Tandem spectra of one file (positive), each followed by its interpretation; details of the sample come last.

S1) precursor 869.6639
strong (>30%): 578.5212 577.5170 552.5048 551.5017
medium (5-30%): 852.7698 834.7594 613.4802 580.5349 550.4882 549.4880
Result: The ion is C55H90NaO6+. Another ion of the same compound would help confirm this. RT 9.5 min.

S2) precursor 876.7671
strong (>30%): 876.7665 [C54H102NO7+ precursor] 617.5120 [C39H69O5+] 603.5004 [C38H67O5+] 577.4871 563.5020 [C36H67O4+]
medium (5-30%): 859.7382 [C54H99O7+ (NH3 lost)] 591.4973 [C37H67O5+] 589.4856 [C37H65O5+] 576.5059 575.5024 [C37H67O4+]
Result: The ion is C54H102NO7+. Class: Glycerolipids. RT 9.4 min.

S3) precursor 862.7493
strong (>30%): 862.7467 [C53H100NO7+ precursor] 845.7211 [C53H97O7+ (NH3 lost)] 617.5135 [C39H69O5+] 591.4969 [C37H67O5+] 589.4819 [C37H65O5+] 577.5181 [C37H69O4+] 575.5031 [C37H67O4+] 563.4666 [C35H63O5+] 549.4875 [C35H65O4+]
medium (5-30%): 565.4820 [C35H65O5+]
Result: Ion C53H100NO7+, likely [M+NH4]+ of C53H96O7; structure open. Class: Glycerolipids. RT 9.2 min.

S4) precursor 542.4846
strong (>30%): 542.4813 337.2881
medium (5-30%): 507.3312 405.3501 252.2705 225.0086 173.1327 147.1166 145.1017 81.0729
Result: Small ions: 173.1327 C13H17+, 147.1166 C11H15+, 145.1017 C11H13+. Formula: undetermined. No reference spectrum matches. RT 9.6 min.

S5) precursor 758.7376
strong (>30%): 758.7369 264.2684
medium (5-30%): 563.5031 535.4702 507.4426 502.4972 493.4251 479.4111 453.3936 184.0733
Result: Candidate ion formulas, none certain: C50H96NO3+, score 0.20. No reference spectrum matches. RT 9.6 min.

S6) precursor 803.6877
strong (>30%): 803.6873 [C49H91N2O6+ precursor]
medium (5-30%): 59.0641
weak (<5%): 786.6622 [C49H88NO6+ (NH3 lost)] 785.7478 785.6666 743.6216 [C47H83O6+ (C2H8N2 lost)] 586.4899 522.5151 520.5022 [C38H64+•] 520.4429
Result: The ion is C49H91N2O6+. Another ion of the same compound would help confirm this. RT 9.3 min.

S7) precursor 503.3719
strong (>30%): 503.3726 [C31H51O5+ precursor]
medium (5-30%): 461.3570 443.3513 [C29H47O3+ (C2H4O2 lost)] 425.3425 [C29H45O2+ (C2H6O3 lost)] 415.3559 [C28H47O2+ (C3H4O3 lost)] 401.3400 [C27H45O2+] 307.2970 137.0598 [C8H9O2+]
weak (<5%): 289.2883 [C21H37+] 191.1076 [C12H15O2+]
Result: Tentative composition C31H51O5+. RT 9.2 min.

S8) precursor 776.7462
strong (>30%): 758.7379 [C50H96NO3+ (H2O lost)] 575.5034 559.4717 538.5195 [C34H68NO3+] 522.5248 [C34H68NO2+] 520.5090 [C34H66NO2+] 517.4257 494.4932 [C32H64NO2+] 481.4250 [C30H57O4+] 479.4096 [C30H55O4+]
Result: Tentative composition C50H98NO4+. RT 9.4 min.

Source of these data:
Organism: Homo sapiens
This injection: material: white subcutaneous adipose tissue; method: QTOF positive mode
Data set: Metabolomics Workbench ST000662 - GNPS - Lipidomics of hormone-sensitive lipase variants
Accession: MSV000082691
